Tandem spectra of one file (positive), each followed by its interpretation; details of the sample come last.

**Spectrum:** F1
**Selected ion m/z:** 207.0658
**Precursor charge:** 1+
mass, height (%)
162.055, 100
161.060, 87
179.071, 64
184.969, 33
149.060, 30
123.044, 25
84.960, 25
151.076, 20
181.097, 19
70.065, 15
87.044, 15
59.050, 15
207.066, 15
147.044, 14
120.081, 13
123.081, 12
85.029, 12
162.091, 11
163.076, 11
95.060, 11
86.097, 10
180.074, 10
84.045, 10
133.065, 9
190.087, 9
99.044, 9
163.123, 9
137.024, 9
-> Mass differences fit CO to 179.071, CO2 to 163.076, CH2O2 to 161.060, C2H4O2 to 147.044. Small ions: 123.044 C7H7O2+, 99.044 C5H7O2+, 95.060 C5H7N2+, 87.044 C4H7O2+, 85.029 C4H5O2+, 84.045 C4H6NO+, 70.065 C4H8N+, 59.050 C3H7O+. Elutes at 109 s.

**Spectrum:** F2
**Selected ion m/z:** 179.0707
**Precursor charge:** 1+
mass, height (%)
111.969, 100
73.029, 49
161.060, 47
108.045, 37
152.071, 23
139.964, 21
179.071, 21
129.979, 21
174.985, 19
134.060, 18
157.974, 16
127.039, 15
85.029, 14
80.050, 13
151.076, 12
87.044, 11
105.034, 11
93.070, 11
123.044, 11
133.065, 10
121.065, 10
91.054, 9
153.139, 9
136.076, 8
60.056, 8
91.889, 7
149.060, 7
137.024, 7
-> Best ion formula, uncertain: C10H11O3+. Much of the strong signal is not assigned to this ion. Elutes at 99 s.

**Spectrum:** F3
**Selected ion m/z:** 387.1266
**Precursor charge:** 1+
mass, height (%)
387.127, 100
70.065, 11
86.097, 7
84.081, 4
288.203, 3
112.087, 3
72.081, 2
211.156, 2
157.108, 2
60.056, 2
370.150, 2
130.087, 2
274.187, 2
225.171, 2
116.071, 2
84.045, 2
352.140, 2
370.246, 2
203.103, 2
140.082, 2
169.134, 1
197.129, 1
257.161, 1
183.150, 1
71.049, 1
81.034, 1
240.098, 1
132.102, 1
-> Small ions: 169.134 C9H17N2O+, 157.108 C6H13N4O+, 140.082 C6H10N3O+, 132.102 C6H14NO2+, 130.087 C6H12NO2+, 116.071 C5H10NO2+, 112.087 C5H10N3+, 86.097 C5H12N+, 84.081 C5H10N+, 84.045 C4H6NO+, 81.034 C5H5O+, 72.081 C4H10N+, 71.049 C4H7O+, 70.065 C4H8N+. Elutes at 47 s.

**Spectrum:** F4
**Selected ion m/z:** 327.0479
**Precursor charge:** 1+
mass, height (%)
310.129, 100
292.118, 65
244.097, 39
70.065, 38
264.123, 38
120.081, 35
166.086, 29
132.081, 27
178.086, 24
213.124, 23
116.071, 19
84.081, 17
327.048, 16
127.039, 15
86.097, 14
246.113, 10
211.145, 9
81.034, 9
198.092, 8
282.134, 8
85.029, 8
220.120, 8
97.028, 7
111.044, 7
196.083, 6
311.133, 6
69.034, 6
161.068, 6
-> Small ions: 127.039 C6H7O3+, 120.081 C8H10N+, 116.071 C5H10NO2+, 111.044 C6H7O2+, 97.028 C5H5O2+, 86.097 C5H12N+, 85.029 C4H5O2+, 84.081 C5H10N+, 81.034 C5H5O+, 70.065 C4H8N+, 69.034 C4H5O+. Elutes at 39 s.

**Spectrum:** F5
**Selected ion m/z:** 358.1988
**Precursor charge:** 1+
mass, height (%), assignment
70.065, 100, C4H8N+
116.071, 70, C5H10NO2+
86.097, 61, C5H12N+
132.102, 38, C6H14NO2+
227.103, 35, C10H15N2O4+
199.108, 34, C9H15N2O3+
72.081, 30, C4H10N+
215.139, 23, C10H19N2O3+
197.129, 22, C10H17N2O2+
183.113, 17, C9H15N2O2+
182.129, 15, C9H16N3O+
84.081, 14, C5H10N+
243.135, 13, C11H19N2O4+
358.199, 13, precursor
118.086, 12, C5H12NO2+
129.103, 12, C6H13N2O+
210.124, 9, C10H16N3O2+
84.045, 9, C4H6NO+
129.066, 9, C5H9N2O2+
341.219, 9, 
228.135, 8, C10H18N3O3+
157.097, 8, C7H13N2O2+
200.112, 7, 
225.124, 7, C11H17N2O3+
102.055, 6, C4H8NO2+
196.145, 6, C10H18N3O+
203.139, 5, C9H19N2O3+
200.140, 5, C9H18N3O2+
-> C16H28N3O6+; most likely C16H27N3O6 as [M+H]+. No structure assigned. A better scan would help confirm this. Elutes at 117 s.
Structure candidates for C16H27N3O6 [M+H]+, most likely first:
- Glu-Pro-Ile, CCC(C)C(NC(=O)C1CCCN1C(=O)C(N)CCC(=O)O)C(=O)O (0.11)
- Glu-Pro-Leu, CC(C)CC(NC(=O)C1CCCN1C(=O)C(N)CCC(=O)O)C(=O)O (0.06)
- Glu-Ile-Pro, CCC(C)C(NC(=O)C(N)CCC(=O)O)C(=O)N1CCCC1C(=O)O (0.04)
- not listed (0.79)

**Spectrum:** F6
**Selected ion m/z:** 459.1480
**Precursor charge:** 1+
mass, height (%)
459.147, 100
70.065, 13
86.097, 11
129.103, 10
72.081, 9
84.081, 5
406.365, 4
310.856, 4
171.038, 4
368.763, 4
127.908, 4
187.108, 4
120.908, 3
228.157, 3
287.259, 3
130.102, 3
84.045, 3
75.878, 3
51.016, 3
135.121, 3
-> Small ions: 129.103 C6H13N2O+, 86.097 C5H12N+, 84.081 C5H10N+, 84.045 C4H6NO+, 72.081 C4H10N+, 70.065 C4H8N+. Elutes at 89 s.

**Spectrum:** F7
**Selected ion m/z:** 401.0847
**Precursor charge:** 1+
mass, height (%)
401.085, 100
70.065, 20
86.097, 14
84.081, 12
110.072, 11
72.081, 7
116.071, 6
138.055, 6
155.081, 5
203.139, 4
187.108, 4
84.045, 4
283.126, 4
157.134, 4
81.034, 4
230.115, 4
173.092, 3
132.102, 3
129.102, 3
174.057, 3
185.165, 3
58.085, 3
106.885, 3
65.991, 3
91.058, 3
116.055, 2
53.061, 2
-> Small ions: 173.092 C7H13N2O3+, 157.134 C8H17N2O+, 155.081 C7H11N2O2+, 138.055 C7H8NO2+, 132.102 C6H14NO2+, 129.102 C6H13N2O+, 116.071 C5H10NO2+, 110.072 C5H8N3+, 86.097 C5H12N+, 84.081 C5H10N+, 84.045 C4H6NO+, 81.034 C5H5O+, 72.081 C4H10N+, 70.065 C4H8N+. Elutes at 54 s.

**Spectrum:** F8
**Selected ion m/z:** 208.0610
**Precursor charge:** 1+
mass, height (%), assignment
162.055, 100, C9H8NO2+ (loss of CH2O2)
96.044, 35, C5H6NO+
163.058, 10, 
190.078, 8, 
192.103, 7, 
205.056, 6, 
190.050, 6, C10H8NO3+ (loss of H2O)
187.046, 5, 
181.097, 5, 
70.065, 5, 
85.028, 4, C4H5O2+
-> Best ion formula, uncertain: C10H10NO4+. Elutes at 57 s.

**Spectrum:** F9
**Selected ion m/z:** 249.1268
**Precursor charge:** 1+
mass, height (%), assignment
72.081, 100, C4H10N+
150.059, 28, C5H12NO2S+ (loss of C5H9NO)
249.124, 12, 
73.085, 8, 
104.053, 7, C4H10NS+
138.056, 7, C7H8NO2+
226.924, 5, 
126.055, 5, C6H8NO2+
55.055, 5, C4H7+
121.077, 4, C7H9N2+
86.097, 4, C5H12N+
-> C10H21N2O3S+; most likely C10H20N2O3S as [M+H]+. No structure assigned. Class: Carboxylic acids and derivatives. Elutes at 106 s.
Structure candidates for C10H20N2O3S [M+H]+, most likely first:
- CSCCC(NC(=O)C(N)C(C)C)C(=O)O (0.30)
- not listed (0.70)

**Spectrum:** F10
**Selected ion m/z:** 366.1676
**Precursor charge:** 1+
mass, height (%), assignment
120.081, 100, C8H10N+
219.149, 47, C13H19N2O+
72.081, 32, C4H10N+
86.096, 31, C5H12N+
84.081, 26, C5H10N+
166.087, 24, C9H12NO2+
173.093, 23, C7H13N2O3+
201.088, 20, C8H13N2O4+
155.082, 19, C7H11N2O2+
130.087, 15, C6H12NO2+
203.103, 15, C8H15N2O4+
247.144, 14, C14H19N2O2+
91.889, 13, 
102.055, 13, C4H8NO2+
175.108, 9, C7H15N2O3+
137.181, 9, 
302.149, 8, 
136.077, 8, C8H10NO+
70.065, 8, C4H8N+
129.103, 8, C6H13N2O+
84.045, 8, C4H6NO+
183.064, 7, 
268.127, 7, 
121.084, 7, 
156.077, 6, C6H10N3O2+
237.828, 6, 
100.913, 6, 
57.016, 6, 
-> [M+H]+ of C17H23N3O6; a weak lead is Glu-Ala-Phe, CC(NC(=O)C(N)CCC(=O)O)C(=O)NC(Cc1ccccc1)C(=O)O or something close to it. Elutes at 113 s.
Structure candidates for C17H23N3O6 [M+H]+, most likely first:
- Glu-Ala-Phe, CC(NC(=O)C(N)CCC(=O)O)C(=O)NC(Cc1ccccc1)C(=O)O (0.42)
- not listed (0.58)

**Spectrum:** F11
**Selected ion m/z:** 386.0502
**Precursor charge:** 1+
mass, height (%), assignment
307.077, 100, C10H16N6NaS2+ (loss of HNO2S)
386.050, 50, precursor
70.066, 25, C4H8N+
155.039, 22, C5H7N4S+
229.155, 18, 
223.058, 18, 
265.056, 17, C9H14N4NaS2+
86.097, 16, C5H12N+
281.062, 15, C8H14N6NaS2+
72.081, 14, C4H10N+
84.081, 14, C5H10N+
188.977, 13, C3H6N2NaO2S2+
173.093, 12, 
262.019, 9, C8H9N5NaS2+
239.040, 9, C7H12N4NaS2+
91.889, 8, 
343.008, 7, C8H12N6NaO2S3+ (loss of C2H5N)
198.031, 7, C5H9N3NaO2S+
381.965, 6, 
264.036, 6, C8H11N5NaS2+
169.094, 6, 
328.409, 6, 
241.063, 5, 
340.763, 5, 
73.877, 5, 
61.916, 5, 
59.988, 5, 
102.067, 5, C3H8N3O+
-> C10H17N7NaO2S3+; most likely C10H17N7O2S3 as [M+Na]+. No structure assigned. A better scan would help confirm this. Elutes at 90 s.
Structure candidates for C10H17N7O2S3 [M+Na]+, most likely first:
- CC1N=C(CCSCc2csc(N=C(N)N)n2)NS(=O)(=O)N1 (0.26)
- not listed (0.74)

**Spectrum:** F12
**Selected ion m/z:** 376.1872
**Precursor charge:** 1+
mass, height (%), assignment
70.065, 100, C4H8N+
213.124, 49, C10H17N2O3+
136.076, 39, C8H10NO+
233.129, 30, C13H17N2O2+
72.081, 28, C4H10N+
261.124, 23, C14H17N2O3+
116.071, 21, C5H10NO2+
86.097, 18, C5H12N+
201.124, 15, C9H17N2O3+
84.081, 11, C5H10N+
71.069, 7, 
229.118, 7, C10H17N2O4+
81.034, 7, C5H5O+
102.055, 7, C4H8NO2+
376.189, 6, precursor
261.091, 5, C18H13O2+
143.118, 5, C7H15N2O+
91.888, 5, 
234.132, 5, 
167.082, 5, C8H11N2O2+
84.045, 5, C4H6NO+
214.128, 4, 
359.161, 4, C19H23N2O5+ (loss of NH3)
-> [M+H]+ of C19H25N3O5; a weak lead is Tyr-Pro-Pro, NC(Cc1ccc(O)cc1)C(=O)N1CCCC1C(=O)N1CCCC1C(=O)O or something close to it. Class: Polypeptides. Elutes at 77 s.
Structure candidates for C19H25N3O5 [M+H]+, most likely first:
- Tyr-Pro-Pro, NC(Cc1ccc(O)cc1)C(=O)N1CCCC1C(=O)N1CCCC1C(=O)O (0.54)
- not listed (0.46)

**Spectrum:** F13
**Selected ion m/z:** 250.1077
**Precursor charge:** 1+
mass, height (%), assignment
231.113, 100, 
204.102, 81, C12H14NO2+ (loss of CH2O2)
250.107, 77, precursor
176.107, 65, C11H14NO+ (loss of C2H2O3)
84.081, 42, C5H10N+
134.097, 42, C9H12N+
126.055, 40, C6H8NO2+
86.097, 33, C5H12N+
138.054, 33, 
101.060, 30, C5H9O2+
232.117, 29, 
154.084, 24, 
130.087, 23, C6H12NO2+
137.060, 23, C8H9O2+
232.097, 22, C13H14NO3+ (loss of H2O)
158.097, 22, C11H12N+ (loss of C2H4O4)
55.055, 20, C4H7+
152.071, 19, C8H10NO2+ (loss of C5H6O2)
72.081, 19, C4H10N+
120.081, 16, C8H10N+
178.086, 14, C10H12NO2+ (loss of C3H4O2)
204.087, 14, 
144.066, 13, C6H10NO3+
84.045, 13, C4H6NO+
87.044, 12, C4H7O2+
197.080, 11, C10H13O4+ (loss of C3H3N)
222.112, 11, C12H16NO3+ (loss of CO)
70.065, 11, C4H8N+
-> C13H16NO4+; most likely C13H15NO4 as [M+H]+. No structure assigned. Elutes at 71 s.

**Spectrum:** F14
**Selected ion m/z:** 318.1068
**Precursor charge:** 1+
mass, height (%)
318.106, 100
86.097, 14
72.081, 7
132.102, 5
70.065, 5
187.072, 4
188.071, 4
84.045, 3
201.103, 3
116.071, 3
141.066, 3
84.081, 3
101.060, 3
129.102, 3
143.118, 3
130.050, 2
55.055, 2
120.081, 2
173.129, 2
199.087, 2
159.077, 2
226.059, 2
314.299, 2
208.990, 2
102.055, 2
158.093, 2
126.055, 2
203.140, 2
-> Small ions: 159.077 C6H11N2O3+, 158.093 C6H12N3O2+, 143.118 C7H15N2O+, 141.066 C6H9N2O2+, 132.102 C6H14NO2+, 130.050 C5H8NO3+, 126.055 C6H8NO2+, 120.081 C8H10N+, 116.071 C5H10NO2+, 102.055 C4H8NO2+, 101.060 C5H9O2+, 86.097 C5H12N+, 84.081 C5H10N+, 84.045 C4H6NO+, 72.081 C4H10N+, 70.065 C4H8N+, 55.055 C4H7+. Elutes at 65 s.

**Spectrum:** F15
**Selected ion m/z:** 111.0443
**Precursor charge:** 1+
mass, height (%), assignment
55.055, 100, C4H7+ (loss of C2O2)
83.049, 96, C5H7O+ (loss of CO)
87.004, 28, 
111.044, 8, precursor
55.018, 8, C3H3O+ (loss of C3H4O)
68.050, 6, 
94.029, 5, 
84.053, 5, 
84.081, 4, 
69.034, 4, C4H5O+ (loss of C2H2O)
-> C6H7O2+; most likely C6H6O2 as [M+H]+. No structure assigned. A better scan would help confirm this. Elutes at 50 s.

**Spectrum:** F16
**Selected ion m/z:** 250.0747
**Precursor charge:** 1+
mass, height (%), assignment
104.053, 100, C4H10NS+
56.050, 49, C3H6N+
133.032, 33, C5H9O2S+ (piece *C(CCSC)C(=O)O)
150.059, 32, C5H12NO2S+ (piece *NC(CCSC)C(=O)O)
101.023, 31, C4H5O3+ (piece *C(=O)CCC(=O)O)
86.097, 27, C5H12N+
126.056, 26, C6H8NO2+
184.061, 25, C8H10NO4+ (loss of CH6OS)
138.055, 21, C7H8NO2+
61.011, 19, C2H5S+
231.113, 15, 
84.081, 14, C5H10N+
84.045, 14, C4H6NO+
232.097, 13, 
101.060, 10, C5H9O2+
204.069, 10, C8H14NO3S+ (loss of CH2O2)
134.097, 9, C9H12N+
186.113, 9, C9H16NO3+ (loss of O2S)
202.071, 9, C8H12NO5+ (loss of CH4S)
120.081, 9, C8H10N+
70.066, 9, C4H8N+
156.066, 8, C7H10NO3+ (loss of C2H6O2S)
234.112, 8, 
123.092, 8, 
204.102, 8, 
73.029, 8, C3H5O2+
102.055, 8, C4H8NO2+
130.086, 7, C6H12NO2+
-> [M+H]+ of C9H15NO5S, probably N-succinyl methionine, CSCCC(NC(=O)CCC(=O)O)C(=O)O. Class: Carboxylic acids and derivatives. Elutes at 80 s.
Structure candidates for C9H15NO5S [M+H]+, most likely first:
- N-succinyl methionine, CSCCC(NC(=O)CCC(=O)O)C(=O)O (0.72)
- not listed (0.28)

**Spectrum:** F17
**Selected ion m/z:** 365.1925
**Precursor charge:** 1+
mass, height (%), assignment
245.150, 100, C11H21N2O4+
86.060, 88, C4H8NO+
86.097, 58, C5H12N+
132.102, 53, C6H14NO2+
203.139, 44, C9H19N2O3+
128.107, 34, C7H14NO+
281.150, 34, C14H21N2O4+ (loss of CH8O4)
188.071, 20, C11H10NO2+
199.145, 18, C10H19N2O2+
246.153, 17, 
85.029, 17, C4H5O2+
70.066, 15, C4H8N+
58.066, 14, C3H8N+
120.081, 14, C8H10N+
84.081, 14, C5H10N+
157.134, 14, C8H17N2O+
72.081, 13, C4H10N+
116.071, 13, C5H10NO2+
227.140, 12, C11H19N2O3+
229.097, 11, 
349.139, 11, 
231.113, 10, C13H15N2O2+
251.150, 10, 
310.184, 8, 
90.055, 8, C3H8NO2+
282.154, 8, 
84.045, 8, C4H6NO+
110.072, 7, 
-> C15H29N2O8+; most likely C15H28N2O8 as [M+H]+. No structure assigned. Class: Carboxylic acids and derivatives. A better scan would help confirm this. Elutes at 67 s.

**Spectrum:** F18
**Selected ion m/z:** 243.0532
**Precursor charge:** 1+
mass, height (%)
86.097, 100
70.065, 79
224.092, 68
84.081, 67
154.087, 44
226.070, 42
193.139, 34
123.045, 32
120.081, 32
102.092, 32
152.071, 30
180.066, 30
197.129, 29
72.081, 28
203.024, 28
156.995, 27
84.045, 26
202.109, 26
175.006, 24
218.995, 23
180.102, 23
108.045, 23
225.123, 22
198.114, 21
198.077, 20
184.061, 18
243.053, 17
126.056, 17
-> Best ion formula, uncertain: C11H12KN2O2+. Another ion of the same compound would help confirm this. Elutes at 60 s.

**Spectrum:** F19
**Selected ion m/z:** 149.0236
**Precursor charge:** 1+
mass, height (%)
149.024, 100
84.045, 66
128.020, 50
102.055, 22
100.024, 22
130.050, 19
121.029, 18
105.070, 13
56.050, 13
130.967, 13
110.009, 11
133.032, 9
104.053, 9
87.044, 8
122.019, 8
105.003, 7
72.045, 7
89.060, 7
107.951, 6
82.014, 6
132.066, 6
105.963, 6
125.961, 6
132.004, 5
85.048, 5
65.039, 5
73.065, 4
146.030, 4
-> Best ion formula, uncertain: C8H5O3+. The call may need more than this one scan. Much of the strong signal is not assigned to this ion. Elutes at 110 s.
